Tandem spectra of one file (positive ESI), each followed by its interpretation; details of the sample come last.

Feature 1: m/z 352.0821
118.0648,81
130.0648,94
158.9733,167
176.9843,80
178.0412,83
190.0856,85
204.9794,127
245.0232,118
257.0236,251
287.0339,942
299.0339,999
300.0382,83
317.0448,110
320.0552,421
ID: C13H20Cl2N3O4+; most likely C13H16Cl2N2O4 as [M+NH4]+. No structure assigned. Eluted at 1.7 min.
Candidates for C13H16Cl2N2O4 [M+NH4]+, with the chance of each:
CC(=O)Nc1ccc(C(O)C(CO)NC(=O)C(Cl)Cl)cc1: 0.47
not listed: 0.53
Assigned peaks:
m/z 118.0648 C8H8N+
m/z 130.0648 C9H8N+
m/z 178.0412 C10H9ClN+ (C3H11ClN2O4 lost)
m/z 190.0856 C11H12NO2+ (C2H8Cl2N2O2 lost)
m/z 204.9794 C6H5Cl2N3O+•
m/z 245.0232 C10H11Cl2N2O+ (C3H9NO3 lost)
m/z 257.0236 C11H11Cl2N2O+ (C2H9NO3 lost)
m/z 287.0339 C12H13Cl2N2O2+ (CH7NO2 lost)
m/z 299.0339 C13H13Cl2N2O2+ (2 H2O + NH3 lost)
m/z 317.0448 C13H15Cl2N2O3+ (H2O + NH3 lost)
m/z 320.0552 C12H16Cl2N3O3+ (CH4O lost)

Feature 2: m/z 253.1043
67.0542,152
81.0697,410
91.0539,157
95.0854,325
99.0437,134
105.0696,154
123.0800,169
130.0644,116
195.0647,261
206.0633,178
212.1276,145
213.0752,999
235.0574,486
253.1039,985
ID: Ion formula probably C11H18NaO5+. This ion alone may not settle the call. Eluted at 1.7 min.

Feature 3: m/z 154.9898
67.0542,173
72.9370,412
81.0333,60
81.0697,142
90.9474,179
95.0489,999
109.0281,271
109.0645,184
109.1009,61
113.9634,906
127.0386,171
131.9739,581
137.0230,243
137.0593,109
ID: Likely iron adduct ion: FeC4H7N2O+. This scan alone may not settle the call. Eluted at 1.7 min.

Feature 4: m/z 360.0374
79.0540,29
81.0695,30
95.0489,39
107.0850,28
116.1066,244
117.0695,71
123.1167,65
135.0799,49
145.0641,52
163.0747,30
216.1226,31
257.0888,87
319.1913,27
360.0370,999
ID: Fragments with one fitting formula: 135.0799 C9H11O+, 123.1167 C9H15+, 117.0695 C9H9+, 116.1066 C6H14NO+, 107.0850 C8H11+, 95.0489 C6H7O+, 81.0695 C6H9+, 79.0540 C6H7+. No formula scored well. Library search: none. Eluted at 1.8 min.

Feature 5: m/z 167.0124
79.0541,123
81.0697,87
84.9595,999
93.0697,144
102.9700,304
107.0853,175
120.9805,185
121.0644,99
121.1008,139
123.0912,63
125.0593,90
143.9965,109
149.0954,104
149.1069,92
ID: Likely calcium adduct ion: CaC5H7N2O2+. Eluted at 1.8 min.

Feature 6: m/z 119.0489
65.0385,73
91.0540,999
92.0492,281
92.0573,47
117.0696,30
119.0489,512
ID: Composition C8H7O+; not identified further. Eluted at 1.8 min.
Candidates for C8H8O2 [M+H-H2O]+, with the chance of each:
Phenylacetic acid, O=C(O)Cc1ccccc1: 0.30
not listed: 0.70
Assigned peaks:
m/z 65.0385 C5H5+ (C3H2O lost)
m/z 91.0540 C7H7+ (CO lost)
m/z 119.0489 C8H7O+ precursor

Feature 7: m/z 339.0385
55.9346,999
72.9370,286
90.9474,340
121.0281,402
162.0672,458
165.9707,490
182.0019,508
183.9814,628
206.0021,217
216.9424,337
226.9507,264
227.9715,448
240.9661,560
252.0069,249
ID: Likely iron adduct ion: FeC13H17NO6+. Eluted at 1.8 min.

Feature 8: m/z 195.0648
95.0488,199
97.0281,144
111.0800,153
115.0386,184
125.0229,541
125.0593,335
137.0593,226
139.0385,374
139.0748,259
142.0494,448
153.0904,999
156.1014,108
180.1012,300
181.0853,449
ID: C10H11O4+; most likely C10H10O4 as [M+H]+. No structure assigned. Eluted at 1.8 min.
Assigned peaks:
m/z 95.0488 C6H7O+ (C4H4O3 lost)
m/z 97.0281 C5H5O2+ (C5H6O2 lost)
m/z 111.0800 C7H11O+ (C3O3 lost)
m/z 115.0386 C5H7O3+ (C5H4O lost)
m/z 125.0229 C6H5O3+ (C4H6O lost)
m/z 125.0593 C7H9O2+ (C3H2O2 lost)
m/z 137.0593 C8H9O2+ (C2H2O2 lost)
m/z 139.0385 C7H7O3+ (C3H4O lost)
m/z 139.0748 C8H11O2+ (C2O2 lost)

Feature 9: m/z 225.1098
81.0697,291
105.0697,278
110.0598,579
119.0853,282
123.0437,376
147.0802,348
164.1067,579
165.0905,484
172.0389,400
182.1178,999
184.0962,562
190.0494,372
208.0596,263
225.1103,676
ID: Ion formula probably C10H18NaO4+. This scan alone may not settle the call. Eluted at 1.8 min.

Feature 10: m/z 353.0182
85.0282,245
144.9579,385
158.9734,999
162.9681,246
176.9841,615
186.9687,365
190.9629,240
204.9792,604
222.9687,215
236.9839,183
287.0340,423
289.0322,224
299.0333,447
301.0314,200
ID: Likely iron adduct ion: FeC13H15NO7+. Eluted at 1.8 min.

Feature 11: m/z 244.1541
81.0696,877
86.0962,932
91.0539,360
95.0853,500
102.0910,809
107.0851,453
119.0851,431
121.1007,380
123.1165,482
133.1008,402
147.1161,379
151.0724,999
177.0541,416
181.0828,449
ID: Composition C12H22NO4+; not identified further. Class: Carboxylic acids and derivatives. This scan alone may not settle the call. Eluted at 1.9 min.
Assigned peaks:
m/z 81.0696 C6H9+ (C6H13NO4 lost)
m/z 86.0962 C5H12N+ (C7H10O4 lost)
m/z 91.0539 C7H7+ (C5H15NO4 lost)
m/z 95.0853 C7H11+ (C5H11NO4 lost)
m/z 102.0910 C5H12NO+ (C7H10O3 lost)
m/z 107.0851 C8H11+ (C4H11NO4 lost)
m/z 119.0851 C9H11+ (C3H11NO4 lost)
m/z 121.1007 C9H13+ (C3H9NO4 lost)
m/z 123.1165 C9H15+ (C3H7NO4 lost)
m/z 133.1008 C10H13+ (C2H9NO4 lost)
m/z 147.1161 C11H15+ (CH7NO4 lost)

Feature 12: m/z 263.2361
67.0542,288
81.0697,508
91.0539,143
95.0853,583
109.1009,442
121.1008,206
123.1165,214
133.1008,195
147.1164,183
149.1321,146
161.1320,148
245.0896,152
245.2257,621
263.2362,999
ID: Composition C18H31O+; not identified further. Eluted at 1.9 min.
Assigned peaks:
m/z 67.0542 C5H7+ (C13H24O lost)
m/z 81.0697 C6H9+ (C12H22O lost)
m/z 91.0539 C7H7+ (C11H24O lost)
m/z 95.0853 C7H11+ (C11H20O lost)
m/z 109.1009 C8H13+ (C10H18O lost)
m/z 121.1008 C9H13+ (C9H18O lost)
m/z 123.1165 C9H15+ (C9H16O lost)
m/z 133.1008 C10H13+ (C8H18O lost)
m/z 147.1164 C11H15+ (C7H16O lost)
m/z 149.1321 C11H17+ (C7H14O lost)
m/z 161.1320 C12H17+ (C6H14O lost)
m/z 245.2257 C18H29+ (H2O lost)
m/z 263.2362 C18H31O+ precursor

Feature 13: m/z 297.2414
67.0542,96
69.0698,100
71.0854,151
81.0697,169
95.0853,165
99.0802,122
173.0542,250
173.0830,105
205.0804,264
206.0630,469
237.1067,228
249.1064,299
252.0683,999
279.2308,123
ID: Composition C18H33O3+; not identified further. Some main peaks are unassigned, so the spectrum may be mixed. Eluted at 1.9 min.

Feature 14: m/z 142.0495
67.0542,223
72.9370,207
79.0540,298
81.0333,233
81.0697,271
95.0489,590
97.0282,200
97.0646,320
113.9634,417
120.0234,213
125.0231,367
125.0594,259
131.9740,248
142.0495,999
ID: Composition C6H8NO3+; not identified further. Eluted at 1.9 min.

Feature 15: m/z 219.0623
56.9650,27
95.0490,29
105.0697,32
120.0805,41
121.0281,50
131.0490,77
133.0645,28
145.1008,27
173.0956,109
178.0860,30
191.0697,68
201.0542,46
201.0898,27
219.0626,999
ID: Fragments with one fitting formula: 105.0697 C8H9+, 95.0490 C6H7O+. No formula scored well. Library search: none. Eluted at 1.9 min.

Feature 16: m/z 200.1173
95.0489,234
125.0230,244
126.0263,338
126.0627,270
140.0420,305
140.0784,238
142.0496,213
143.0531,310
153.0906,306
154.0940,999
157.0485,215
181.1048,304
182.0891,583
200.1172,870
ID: No formula scored well. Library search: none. Eluted at 1.9 min.

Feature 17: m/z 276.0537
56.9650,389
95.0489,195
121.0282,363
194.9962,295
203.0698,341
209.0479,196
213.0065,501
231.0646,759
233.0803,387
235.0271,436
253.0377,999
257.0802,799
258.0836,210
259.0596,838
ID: Likely metal adduct ion. Eluted at 1.9 min.

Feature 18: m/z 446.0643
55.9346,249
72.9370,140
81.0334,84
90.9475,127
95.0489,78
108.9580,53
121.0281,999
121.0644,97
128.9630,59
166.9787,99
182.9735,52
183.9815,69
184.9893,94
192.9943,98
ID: Fragments with one fitting formula: 121.0644 C8H9O+, 95.0489 C6H7O+, 81.0334 C5H5O+. No formula scored well. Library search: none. Eluted at 1.9 min.

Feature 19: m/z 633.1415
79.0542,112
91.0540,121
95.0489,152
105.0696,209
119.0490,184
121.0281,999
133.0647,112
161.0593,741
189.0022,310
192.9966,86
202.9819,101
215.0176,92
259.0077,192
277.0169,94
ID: Fragments with one fitting formula: 105.0696 C8H9+, 95.0489 C6H7O+, 91.0540 C7H7+, 79.0542 C6H7+. No formula scored well. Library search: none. Eluted at 2.0 min.

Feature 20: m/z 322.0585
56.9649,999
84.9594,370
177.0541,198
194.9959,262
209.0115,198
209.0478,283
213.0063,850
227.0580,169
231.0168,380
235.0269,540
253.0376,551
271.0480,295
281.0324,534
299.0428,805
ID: Likely calcium adduct ion: CaC13H16NO6+. Eluted at 2.0 min.

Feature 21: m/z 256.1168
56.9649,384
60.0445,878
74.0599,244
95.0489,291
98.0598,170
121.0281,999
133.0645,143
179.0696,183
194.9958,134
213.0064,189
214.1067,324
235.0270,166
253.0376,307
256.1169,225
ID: Ion formula probably C12H18NO5+. Eluted at 2.0 min.
Assigned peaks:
m/z 60.0445 C2H6NO+ (C10H12O4 lost)
m/z 74.0599 C3H8NO+ (C9H10O4 lost)
m/z 95.0489 C6H7O+ (C6H11NO4 lost)
m/z 98.0598 C5H8NO+ (C7H10O4 lost)
m/z 121.0281 C7H5O2+ (C5H13NO3 lost)
m/z 133.0645 C9H9O+ (C3H9NO4 lost)
m/z 179.0696 C10H11O3+ (C2H7NO2 lost)
m/z 214.1067 C10H16NO4+ (C2H2O lost)
m/z 256.1169 C12H18NO5+ precursor

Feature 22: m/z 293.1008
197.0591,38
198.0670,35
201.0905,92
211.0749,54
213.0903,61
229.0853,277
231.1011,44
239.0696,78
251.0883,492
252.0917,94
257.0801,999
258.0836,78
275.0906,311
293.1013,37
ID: [M+H]+ of C15H16O6; probably Altenuene, COc1cc(O)c2c(c1)C1=CC(O)C(O)CC1(C)OC2=O or a near isomer. Eluted at 2.0 min.
Candidates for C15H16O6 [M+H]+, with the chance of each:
Altenuene, COc1cc(O)c2c(c1)C1=CC(O)C(O)CC1(C)OC2=O: 0.48
not listed: 0.52
Assigned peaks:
m/z 201.0905 C13H13O2+ (C2H4O4 lost)
m/z 211.0749 C14H11O2+ (CH6O4 lost)
m/z 213.0903 C14H13O2+ (CH4O4 lost)
m/z 229.0853 C14H13O3+ (CH2O2 + H2O lost)
m/z 231.1011 C14H15O3+ (CH2O3 lost)
m/z 239.0696 C15H11O3+ (3 H2O lost)
m/z 257.0801 C15H13O4+ (2 H2O lost)
m/z 275.0906 C15H15O5+ (H2O lost)
m/z 293.1013 C15H17O6+ precursor

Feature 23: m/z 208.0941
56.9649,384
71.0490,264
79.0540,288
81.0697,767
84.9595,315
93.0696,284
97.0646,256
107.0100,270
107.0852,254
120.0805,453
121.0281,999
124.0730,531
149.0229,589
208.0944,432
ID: C9H15NNaO3+; most likely C9H15NO3 as [M+Na]+. No structure assigned. This ion alone may not settle the call. Eluted at 2.0 min.
Assigned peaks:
m/z 71.0490 C4H7O+ (C5H8NNaO2 lost)
m/z 79.0540 C6H7+ (C3H8NNaO3 lost)
m/z 81.0697 C6H9+ (C3H6NNaO3 lost)
m/z 93.0696 C7H9+ (C2H6NNaO3 lost)
m/z 97.0646 C6H9O+ (C3H6NNaO2 lost)
m/z 107.0100 C4H4NaO2+ (C5H11NO lost)
m/z 107.0852 C8H11+ (CH4NNaO3 lost)
m/z 120.0805 C8H10N+ (CH5NaO3 lost)
m/z 121.0281 C7H5O2+ (C2H10NNaO lost)
m/z 124.0730 C5H11NNaO+ (C4H4O2 lost)
m/z 208.0944 C9H15NNaO3+ precursor

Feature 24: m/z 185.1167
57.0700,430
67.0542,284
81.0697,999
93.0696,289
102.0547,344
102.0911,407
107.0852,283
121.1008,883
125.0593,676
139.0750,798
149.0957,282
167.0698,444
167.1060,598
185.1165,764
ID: C10H17O3+; most likely C10H16O3 as [M+H]+. No structure assigned. Eluted at 2.0 min.
Assigned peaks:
m/z 57.0700 C4H9+ (C6H8O3 lost)
m/z 67.0542 C5H7+ (C5H10O3 lost)
m/z 81.0697 C6H9+ (C4H8O3 lost)
m/z 93.0696 C7H9+ (C3H8O3 lost)
m/z 107.0852 C8H11+ (C2H6O3 lost)
m/z 121.1008 C9H13+ (CH2O2 + H2O lost)
m/z 125.0593 C7H9O2+ (C3H8O lost)
m/z 139.0750 C8H11O2+ (C2H6O lost)
m/z 149.0957 C10H13O+ (2 H2O lost)
m/z 167.1060 C10H15O2+ (H2O lost)
m/z 185.1165 C10H17O3+ precursor

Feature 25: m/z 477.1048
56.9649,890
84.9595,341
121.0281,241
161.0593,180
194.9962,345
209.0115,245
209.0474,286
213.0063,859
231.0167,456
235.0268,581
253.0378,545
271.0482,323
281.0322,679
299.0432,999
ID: Likely metal adduct ion. Eluted at 2.0 min.

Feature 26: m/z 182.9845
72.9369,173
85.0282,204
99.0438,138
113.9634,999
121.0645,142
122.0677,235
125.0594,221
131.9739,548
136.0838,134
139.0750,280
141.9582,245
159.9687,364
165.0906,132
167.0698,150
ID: Likely iron adduct ion: FeC5H7N2O2+. Eluted at 2.1 min.

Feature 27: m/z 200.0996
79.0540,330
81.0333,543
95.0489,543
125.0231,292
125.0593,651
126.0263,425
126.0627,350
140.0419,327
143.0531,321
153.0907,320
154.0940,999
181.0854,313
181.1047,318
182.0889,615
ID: C10H15O4+; most likely C10H14O4 as [M+H]+. No structure assigned. What was isolated is the M+1 isotope of that ion. Eluted at 2.1 min.

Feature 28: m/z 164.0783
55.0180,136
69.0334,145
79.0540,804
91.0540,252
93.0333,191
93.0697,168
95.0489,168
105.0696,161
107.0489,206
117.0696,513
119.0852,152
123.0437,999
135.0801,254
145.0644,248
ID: Fragments with one fitting formula: 95.0489 C6H7O+, 69.0334 C4H5O+, 55.0180 C3H3O+. No formula scored well. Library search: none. Eluted at 2.1 min.

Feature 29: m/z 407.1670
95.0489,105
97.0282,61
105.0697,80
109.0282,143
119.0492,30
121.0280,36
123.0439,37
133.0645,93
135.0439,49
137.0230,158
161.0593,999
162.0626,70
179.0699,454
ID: Ion formula probably C19H28NaO8+. This ion alone may not settle the call. Eluted at 2.2 min.
Assigned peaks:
m/z 95.0489 C6H7O+
m/z 97.0282 C5H5O2+
m/z 105.0697 C8H9+
m/z 109.0282 C6H5O2+
m/z 133.0645 C9H9O+
m/z 135.0439 C8H7O2+
m/z 137.0230 C7H5O3+
m/z 161.0593 C10H9O2+
m/z 179.0699 C10H11O3+

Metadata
Species: Alternaria
MS platform: Q Exactive
Extract: ethyl acetate
Time: 3 weeks
Material: fungal culture extract
Method: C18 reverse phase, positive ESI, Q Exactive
Title: Chemical and Genetic Fungal Diversity
Accession: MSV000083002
